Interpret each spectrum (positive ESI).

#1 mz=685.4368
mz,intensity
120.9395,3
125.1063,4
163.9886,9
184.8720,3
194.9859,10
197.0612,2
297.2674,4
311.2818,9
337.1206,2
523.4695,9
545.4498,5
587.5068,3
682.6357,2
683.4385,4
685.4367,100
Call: Ion formula probably C42H63NaO4P+. A better scan would help confirm this. It comes off at 400 s.

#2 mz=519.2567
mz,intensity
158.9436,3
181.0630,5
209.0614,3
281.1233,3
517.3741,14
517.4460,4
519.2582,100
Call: Ion formula probably C27H34F3N4O3+. A better scan would help confirm this. It comes off at 454 s.

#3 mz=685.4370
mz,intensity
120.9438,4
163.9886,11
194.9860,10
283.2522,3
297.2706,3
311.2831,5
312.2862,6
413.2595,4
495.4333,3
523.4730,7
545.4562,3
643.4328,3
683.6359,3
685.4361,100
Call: Ion formula probably C42H63NaO4P+. A better scan would help confirm this. It comes off at 401 s.

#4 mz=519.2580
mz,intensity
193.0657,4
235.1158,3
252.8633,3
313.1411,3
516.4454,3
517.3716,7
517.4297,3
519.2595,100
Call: Ion formula probably C27H34F3N4O3+. A better scan would help confirm this. It comes off at 448 s.

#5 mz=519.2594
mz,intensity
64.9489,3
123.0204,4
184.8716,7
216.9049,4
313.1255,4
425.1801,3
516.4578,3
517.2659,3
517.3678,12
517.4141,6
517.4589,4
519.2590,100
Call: Ion formula probably C27H34F3N4O3+. It comes off at 453 s.

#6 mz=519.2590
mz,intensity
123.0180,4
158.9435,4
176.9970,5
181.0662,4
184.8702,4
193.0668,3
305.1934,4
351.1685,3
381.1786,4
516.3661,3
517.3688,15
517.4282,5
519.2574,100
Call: Ion formula probably C27H34F3N4O3+. A better scan would help confirm this. It comes off at 451 s.

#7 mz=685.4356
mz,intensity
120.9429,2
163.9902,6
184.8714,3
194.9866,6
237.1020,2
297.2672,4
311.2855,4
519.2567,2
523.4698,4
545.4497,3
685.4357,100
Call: Ion formula probably C42H63NaO4P+. A better scan would help confirm this. It comes off at 399 s.

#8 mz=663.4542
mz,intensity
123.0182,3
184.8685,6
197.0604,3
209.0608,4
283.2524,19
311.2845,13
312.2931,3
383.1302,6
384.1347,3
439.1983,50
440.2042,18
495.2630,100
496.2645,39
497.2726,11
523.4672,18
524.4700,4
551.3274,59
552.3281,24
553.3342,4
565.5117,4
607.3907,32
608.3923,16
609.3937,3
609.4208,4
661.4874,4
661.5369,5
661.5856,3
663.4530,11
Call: Ion formula C42H64O4P+; adduct and structure open. A better scan would help confirm this. It comes off at 421 s.

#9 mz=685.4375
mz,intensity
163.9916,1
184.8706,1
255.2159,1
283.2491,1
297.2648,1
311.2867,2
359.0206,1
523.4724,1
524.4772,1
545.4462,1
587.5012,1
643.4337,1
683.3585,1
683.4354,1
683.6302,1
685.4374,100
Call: Ion formula C42H63NaO4P+; adduct and structure open. This ion alone may not settle the call. It comes off at 416 s.

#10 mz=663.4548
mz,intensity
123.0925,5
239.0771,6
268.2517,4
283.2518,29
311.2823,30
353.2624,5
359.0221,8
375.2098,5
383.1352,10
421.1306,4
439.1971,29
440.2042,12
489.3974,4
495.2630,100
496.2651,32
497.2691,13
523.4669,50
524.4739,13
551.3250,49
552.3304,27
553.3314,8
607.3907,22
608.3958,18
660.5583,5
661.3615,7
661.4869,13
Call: Tentatively Tris(2,4-di-tert-butylphenyl)phosphate, CC(C)(C)c1ccc(OP(=O)(Oc2ccc(C(C)(C)C)cc2C(C)(C)C)Oc2ccc(C(C)(C)C)cc2C(C)(C)C)c(C(C)(C)C)c1 (C42H63O4P, [M+H]+). Some main peaks are unassigned, so the spectrum may be mixed. It comes off at 414 s.

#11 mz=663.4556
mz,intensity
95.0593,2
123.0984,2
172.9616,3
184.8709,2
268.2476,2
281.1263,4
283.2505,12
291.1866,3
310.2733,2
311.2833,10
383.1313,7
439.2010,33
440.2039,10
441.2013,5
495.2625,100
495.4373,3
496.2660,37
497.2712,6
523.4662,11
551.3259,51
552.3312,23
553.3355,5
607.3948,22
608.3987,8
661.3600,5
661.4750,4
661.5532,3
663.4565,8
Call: Ion formula C42H64O4P+; adduct and structure open. A better scan would help confirm this. It comes off at 423 s.

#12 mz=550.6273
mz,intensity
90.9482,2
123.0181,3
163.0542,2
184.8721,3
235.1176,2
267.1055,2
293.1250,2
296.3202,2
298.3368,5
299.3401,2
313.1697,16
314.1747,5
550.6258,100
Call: Reads as inorganic or metal-containing ion. A better scan would help confirm this. It comes off at 443 s.

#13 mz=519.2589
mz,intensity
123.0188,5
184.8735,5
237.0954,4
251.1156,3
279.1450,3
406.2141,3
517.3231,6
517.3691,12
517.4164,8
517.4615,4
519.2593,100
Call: Ion formula probably C27H34F3N4O3+. A better scan would help confirm this. It comes off at 458 s.

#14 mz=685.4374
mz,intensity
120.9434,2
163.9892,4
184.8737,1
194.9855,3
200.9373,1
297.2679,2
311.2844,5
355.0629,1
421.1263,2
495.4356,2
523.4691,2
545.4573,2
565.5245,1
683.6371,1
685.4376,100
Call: Ion formula C42H63NaO4P+; adduct and structure open. This ion alone may not settle the call. It comes off at 411 s.

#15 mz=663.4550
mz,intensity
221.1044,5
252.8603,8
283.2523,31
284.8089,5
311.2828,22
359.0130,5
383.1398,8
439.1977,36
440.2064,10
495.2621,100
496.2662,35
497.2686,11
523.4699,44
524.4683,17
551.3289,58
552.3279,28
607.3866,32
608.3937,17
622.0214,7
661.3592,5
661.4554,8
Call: Ion formula C42H64O4P+; adduct and structure open. A better scan would help confirm this. It comes off at 416 s.

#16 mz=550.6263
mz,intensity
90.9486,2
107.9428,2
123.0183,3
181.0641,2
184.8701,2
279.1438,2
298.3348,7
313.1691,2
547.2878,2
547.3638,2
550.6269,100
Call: Reads as inorganic or metal-containing ion. A better scan would help confirm this. It comes off at 438 s.

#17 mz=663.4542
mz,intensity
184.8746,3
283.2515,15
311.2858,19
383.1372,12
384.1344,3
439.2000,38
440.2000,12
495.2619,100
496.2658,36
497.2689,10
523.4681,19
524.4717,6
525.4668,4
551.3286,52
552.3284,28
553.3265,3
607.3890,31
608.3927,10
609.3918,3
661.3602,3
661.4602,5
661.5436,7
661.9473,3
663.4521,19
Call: Ion formula C42H64O4P+; adduct and structure open. A better scan would help confirm this. It comes off at 420 s.

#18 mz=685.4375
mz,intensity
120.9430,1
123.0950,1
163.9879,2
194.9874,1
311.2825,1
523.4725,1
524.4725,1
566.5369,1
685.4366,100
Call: Ion formula C42H63NaO4P+; adduct and structure open. This ion alone may not settle the call. It comes off at 418 s.

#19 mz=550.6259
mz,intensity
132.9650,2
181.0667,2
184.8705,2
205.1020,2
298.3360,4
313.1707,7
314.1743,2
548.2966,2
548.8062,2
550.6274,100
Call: Reads as inorganic or metal-containing ion. A better scan would help confirm this. It comes off at 442 s.

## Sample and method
Source: Staphylococcus sp.
Instrument: impact HD
Study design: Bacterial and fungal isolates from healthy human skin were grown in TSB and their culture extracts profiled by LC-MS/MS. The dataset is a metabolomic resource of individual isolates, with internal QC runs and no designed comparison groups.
Extract: SPE HLB, 100% MeOH elution
Medium: TSB
Setting: human skin isolate
Material: culture extract of skin isolate
Project: Human Skin Microbiome Isolates
Repository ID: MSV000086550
